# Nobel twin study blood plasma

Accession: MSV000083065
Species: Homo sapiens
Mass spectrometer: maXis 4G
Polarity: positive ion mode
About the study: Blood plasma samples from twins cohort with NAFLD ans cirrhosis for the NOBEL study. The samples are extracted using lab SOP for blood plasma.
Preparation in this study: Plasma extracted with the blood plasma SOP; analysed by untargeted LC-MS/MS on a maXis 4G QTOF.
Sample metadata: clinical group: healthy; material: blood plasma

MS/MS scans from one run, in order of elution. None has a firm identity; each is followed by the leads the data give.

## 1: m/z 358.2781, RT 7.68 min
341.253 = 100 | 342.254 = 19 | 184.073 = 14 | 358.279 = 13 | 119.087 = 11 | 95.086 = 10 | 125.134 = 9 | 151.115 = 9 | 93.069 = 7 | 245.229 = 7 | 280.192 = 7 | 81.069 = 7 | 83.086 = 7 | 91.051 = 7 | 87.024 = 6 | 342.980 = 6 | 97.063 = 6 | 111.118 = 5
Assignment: Ion formula probably C20H40NO2S+. A better scan would help confirm this.

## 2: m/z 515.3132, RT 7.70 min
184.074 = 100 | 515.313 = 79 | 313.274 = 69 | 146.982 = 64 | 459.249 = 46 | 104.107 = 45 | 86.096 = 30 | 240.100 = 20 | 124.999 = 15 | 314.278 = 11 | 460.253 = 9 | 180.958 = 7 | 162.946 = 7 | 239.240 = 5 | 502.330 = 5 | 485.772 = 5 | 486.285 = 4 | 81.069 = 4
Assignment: Fragments with one fitting formula: 104.107 C5H14NO+, 86.096 C5H12N+. Possible markers: 104.107 (choline). No confident formula. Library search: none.

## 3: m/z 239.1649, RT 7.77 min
179.143 = 100 C12H19O+ (C2H4O2 lost) | 239.164 = 77 C14H23O3+ (precursor) | 123.079 = 9 | 161.131 = 8 | 125.097 = 6 C8H13O+ | 133.890 = 6 | 201.042 = 5 | 221.118 = 5 | 169.958 = 5 | 221.163 = 5 | 171.030 = 5 | 157.019 = 5 | 203.113 = 5 | 180.126 = 4 | 107.084 = 4 | 105.068 = 4 | 123.118 = 4 | 132.963 = 4
Assignment: Ion formula probably C14H23O3+. Confidence 0.57.
Structure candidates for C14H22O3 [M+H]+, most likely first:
- CC(=O)OC1C(=O)CCC2(C)CCCCC12C (0.07)
- C=C(C)C1CC2OC2(C)C(OC(C)=O)C1(C)C (0.03)
- none of these (0.90)

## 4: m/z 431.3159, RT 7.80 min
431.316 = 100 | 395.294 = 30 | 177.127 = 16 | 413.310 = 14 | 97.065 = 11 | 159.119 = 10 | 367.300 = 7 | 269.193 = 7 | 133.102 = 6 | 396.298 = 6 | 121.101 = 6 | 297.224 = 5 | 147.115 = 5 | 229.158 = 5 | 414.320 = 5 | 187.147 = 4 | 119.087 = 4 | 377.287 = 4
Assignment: Composition C27H43O4+; not identified further. A better scan would help confirm this.

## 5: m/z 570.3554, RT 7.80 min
184.073 = 100 C5H15NO4P+ | 570.356 = 95 C30H53NO7P+ (precursor) | 104.107 = 35 C5H14NO+ | 125.000 = 11 C2H6O4P+ | 313.274 = 6 C19H37O3+ | 185.078 = 6 | 86.097 = 5 C5H12N+ | 552.344 = 5 C30H51NO6P+ (H2O lost) | 568.338 = 5 | 553.358 = 3 | 258.109 = 3
Assignment: Probably LPC 22:5, C30H52NO7P, as [M+H]+. Confidence 0.89.

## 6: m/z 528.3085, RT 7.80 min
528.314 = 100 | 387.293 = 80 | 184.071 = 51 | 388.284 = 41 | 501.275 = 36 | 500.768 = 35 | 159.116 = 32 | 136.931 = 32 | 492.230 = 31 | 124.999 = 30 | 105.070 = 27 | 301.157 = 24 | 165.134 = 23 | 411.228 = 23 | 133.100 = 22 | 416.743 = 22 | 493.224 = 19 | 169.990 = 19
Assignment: Fragments with one fitting formula: 105.070 C8H9+. No confident formula. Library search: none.

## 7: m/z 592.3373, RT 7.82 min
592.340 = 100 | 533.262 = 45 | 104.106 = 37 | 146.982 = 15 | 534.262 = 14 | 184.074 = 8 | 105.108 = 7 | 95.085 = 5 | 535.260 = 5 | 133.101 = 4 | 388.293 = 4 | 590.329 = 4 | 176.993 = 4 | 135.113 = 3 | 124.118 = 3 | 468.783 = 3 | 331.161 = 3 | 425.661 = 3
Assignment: Composition C30H52NNaO7P+; not identified further.

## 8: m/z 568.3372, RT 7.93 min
568.337 = 100 C28H52NNaO7P+ (precursor) | 509.264 = 58 C25H43NaO7P+ (C3H9N lost) | 104.107 = 49 C5H14NO+ | 184.073 = 43 | 146.983 = 18 C4H4O4P+ | 565.330 = 18 | 510.266 = 14 | 565.833 = 10 | 86.097 = 7 C5H12N+ | 363.291 = 5 C23H39O3+ | 566.330 = 5 | 125.001 = 4 | 105.109 = 3 | 535.791 = 3 | 364.296 = 3 | 119.086 = 2 C9H11+ | 511.272 = 2 | 176.990 = 2
Assignment: Likely formula C28H52NO7P ([M+Na]+, ion C28H52NNaO7P+). Class: Glycerophospholipids. Confidence 0.74.

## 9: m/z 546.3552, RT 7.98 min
184.073 = 100 C5H15NO4P+ | 546.356 = 83 C28H53NO7P+ (precursor) | 104.107 = 34 C5H14NO+ | 544.338 = 27 | 485.263 = 10 | 146.982 = 9 | 86.097 = 8 C5H12N+ | 339.287 = 7 | 125.000 = 7 C2H6O4P+ | 185.076 = 6 | 528.342 = 5
Assignment: Probably LPC 20:3, C28H52NO7P, as [M+H]+. Confidence 0.72.

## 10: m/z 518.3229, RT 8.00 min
184.073 = 100 | 518.323 = 10 | 104.108 = 8 C5H14NO+ | 125.000 = 6 | 459.247 = 6 C21H41NaO7P+ (C3H9N lost) | 86.096 = 3 | 185.076 = 3
Assignment: Composition C24H50NNaO7P+; not identified further. Class: Glycerophospholipids. A better scan would help confirm this. Confidence 0.92.

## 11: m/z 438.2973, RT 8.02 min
438.300 = 100 C21H45NO6P+ (precursor) | 266.284 = 56 C18H36N+ | 284.293 = 20 | 420.290 = 14 | 267.285 = 8 | 285.298 = 6 | 155.012 = 6 | 364.256 = 6 | 395.258 = 5 | 198.051 = 5 | 184.074 = 4 C5H15NO4P+ | 421.306 = 4 | 422.300 = 4 | 421.279 = 3 | 365.277 = 2 | 196.122 = 2 | 142.026 = 2 | 274.998 = 2
Assignment: A weak lead: LPE O-16:1, C21H44NO6P, [M+H]+. A better scan would help confirm this. Confidence 0.54.

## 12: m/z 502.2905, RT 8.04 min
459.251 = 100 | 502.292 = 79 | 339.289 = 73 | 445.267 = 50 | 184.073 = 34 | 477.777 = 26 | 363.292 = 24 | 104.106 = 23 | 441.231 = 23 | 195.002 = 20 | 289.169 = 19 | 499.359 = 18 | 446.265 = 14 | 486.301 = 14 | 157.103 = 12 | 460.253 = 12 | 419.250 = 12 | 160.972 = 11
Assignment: Composition C23H46NNaO7P+; not identified further.

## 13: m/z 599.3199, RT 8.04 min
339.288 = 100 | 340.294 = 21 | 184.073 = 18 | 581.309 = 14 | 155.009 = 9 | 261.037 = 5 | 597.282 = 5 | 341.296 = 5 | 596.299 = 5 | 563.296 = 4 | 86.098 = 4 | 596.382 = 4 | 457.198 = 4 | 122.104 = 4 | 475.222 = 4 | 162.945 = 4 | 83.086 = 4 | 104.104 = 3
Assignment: Composition C27H52O12P+; not identified further.

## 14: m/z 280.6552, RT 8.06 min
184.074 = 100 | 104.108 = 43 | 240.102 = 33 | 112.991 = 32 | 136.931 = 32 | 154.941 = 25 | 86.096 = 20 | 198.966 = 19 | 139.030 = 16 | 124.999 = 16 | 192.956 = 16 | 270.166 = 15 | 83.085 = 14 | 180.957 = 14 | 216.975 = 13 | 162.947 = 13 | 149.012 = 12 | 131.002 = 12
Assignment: Likely inorganic or metal-containing ion. A better scan would help confirm this. Confidence 0.78.

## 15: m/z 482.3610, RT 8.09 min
482.361 = 100 C24H53NO6P+ (precursor) | 480.346 = 98 | 104.107 = 86 C5H14NO+ | 184.073 = 46 C5H15NO4P+ | 125.000 = 22 C2H6O4P+ | 86.097 = 16 C5H12N+ | 181.026 = 10 C5H10O5P+ | 240.100 = 8 C8H19NO5P+ | 166.063 = 6 C5H13NO3P+ | 105.110 = 6 | 185.076 = 4
Assignment: Probably LPC O-16:0, C24H52NO6P, as [M+H]+. Confidence 0.74.

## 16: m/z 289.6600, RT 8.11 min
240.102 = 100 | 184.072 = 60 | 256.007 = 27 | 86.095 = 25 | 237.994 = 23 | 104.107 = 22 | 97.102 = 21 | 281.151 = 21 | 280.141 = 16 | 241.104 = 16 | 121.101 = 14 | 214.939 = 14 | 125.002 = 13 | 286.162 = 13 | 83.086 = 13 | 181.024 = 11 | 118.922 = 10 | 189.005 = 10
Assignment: Fragments with one fitting formula: 83.086 C6H11+. No confident formula. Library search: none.

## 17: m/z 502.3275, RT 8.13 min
502.329 = 100 C24H50NNaO6P+ (precursor) | 443.254 = 52 C21H41NaO6P+ (C3H9N lost) | 104.107 = 42 C5H14NO+ | 444.251 = 11 | 445.265 = 8 | 105.111 = 8 | 499.327 = 7 | 499.821 = 7 | 459.255 = 6 | 86.101 = 5 | 184.076 = 4 | 500.310 = 4 | 323.192 = 4 | 446.271 = 4 | 465.361 = 3 | 339.280 = 3 | 124.083 = 3 | 136.934 = 3
Assignment: Probably LPC O-16:1, C24H50NO6P, as [M+Na]+. Confidence 0.71.

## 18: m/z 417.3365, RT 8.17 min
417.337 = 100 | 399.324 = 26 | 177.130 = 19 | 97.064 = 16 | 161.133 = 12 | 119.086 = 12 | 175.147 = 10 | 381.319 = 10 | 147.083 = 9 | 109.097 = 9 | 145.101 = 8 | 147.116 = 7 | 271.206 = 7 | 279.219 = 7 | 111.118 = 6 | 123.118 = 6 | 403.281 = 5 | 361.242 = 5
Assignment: Composition C27H45O3+; not identified further.

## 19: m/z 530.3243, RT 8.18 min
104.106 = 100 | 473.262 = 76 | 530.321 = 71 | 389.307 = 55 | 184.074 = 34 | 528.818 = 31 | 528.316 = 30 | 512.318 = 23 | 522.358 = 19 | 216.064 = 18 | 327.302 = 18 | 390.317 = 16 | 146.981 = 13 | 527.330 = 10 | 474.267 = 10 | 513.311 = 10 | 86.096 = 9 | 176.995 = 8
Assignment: Fragments with one fitting formula: 104.106 C5H14NO+, 86.096 C5H12N+. Possible markers: 104.106 (choline). No confident formula. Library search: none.

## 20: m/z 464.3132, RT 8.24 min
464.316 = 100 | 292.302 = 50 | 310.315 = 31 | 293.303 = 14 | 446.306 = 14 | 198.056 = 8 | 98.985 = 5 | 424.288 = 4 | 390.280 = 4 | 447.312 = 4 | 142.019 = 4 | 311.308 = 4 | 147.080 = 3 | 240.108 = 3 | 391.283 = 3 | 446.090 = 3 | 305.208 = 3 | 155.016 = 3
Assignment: Composition C23H47NO6P+; not identified further.

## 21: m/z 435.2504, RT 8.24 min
337.274 = 100 C21H37O3+ (H3PO4 lost) | 155.010 = 77 C3H8O5P+ | 263.237 = 71 C18H31O+ | 245.227 = 30 C18H29+ | 173.022 = 25 | 95.085 = 21 C7H11+ | 417.243 = 18 | 338.280 = 16 | 81.070 = 15 C6H9+ | 109.100 = 14 | 98.983 = 11 | 264.239 = 11 | 137.134 = 11 | 123.117 = 10 C9H15+ | 149.131 = 7 | 163.147 = 7 | 135.115 = 7 | 151.151 = 5
Assignment: A weak lead: LPA 18:2, C21H39O7P, [M+H]+. Confidence 0.56.

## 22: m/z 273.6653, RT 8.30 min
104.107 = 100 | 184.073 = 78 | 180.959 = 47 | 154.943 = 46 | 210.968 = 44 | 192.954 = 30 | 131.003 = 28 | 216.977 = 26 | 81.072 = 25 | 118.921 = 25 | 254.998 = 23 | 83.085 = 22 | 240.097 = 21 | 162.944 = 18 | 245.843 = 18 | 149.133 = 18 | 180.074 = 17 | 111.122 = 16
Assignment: Likely inorganic or metal-containing ion. A better scan would help confirm this. Confidence 0.78.

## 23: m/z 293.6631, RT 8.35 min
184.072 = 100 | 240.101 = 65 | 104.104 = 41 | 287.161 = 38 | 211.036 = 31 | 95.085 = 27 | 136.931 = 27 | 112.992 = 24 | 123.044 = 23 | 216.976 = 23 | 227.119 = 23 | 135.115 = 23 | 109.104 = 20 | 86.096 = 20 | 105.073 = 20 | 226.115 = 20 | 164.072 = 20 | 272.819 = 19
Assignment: No confident formula. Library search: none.

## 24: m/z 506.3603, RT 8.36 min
506.360 = 100 C26H53NO6P+ (precursor) | 104.107 = 82 C5H14NO+ | 184.073 = 58 C5H15NO4P+ | 125.000 = 24 C2H6O4P+ | 181.025 = 11 | 86.095 = 10 | 166.062 = 10 C5H13NO3P+ | 240.100 = 7 C8H19NO5P+ | 105.110 = 5 | 185.075 = 4 | 81.069 = 3
Assignment: A weak lead: LPC O-18:2, C26H52NO6P, [M+H]+. Confidence 0.50.

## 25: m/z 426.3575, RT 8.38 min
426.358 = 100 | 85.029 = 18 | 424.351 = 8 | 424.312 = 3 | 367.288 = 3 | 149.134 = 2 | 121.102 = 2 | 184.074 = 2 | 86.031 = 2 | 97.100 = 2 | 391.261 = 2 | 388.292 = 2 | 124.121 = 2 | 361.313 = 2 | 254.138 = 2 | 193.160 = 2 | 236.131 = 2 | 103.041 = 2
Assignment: Ion formula probably C25H48NO4+.
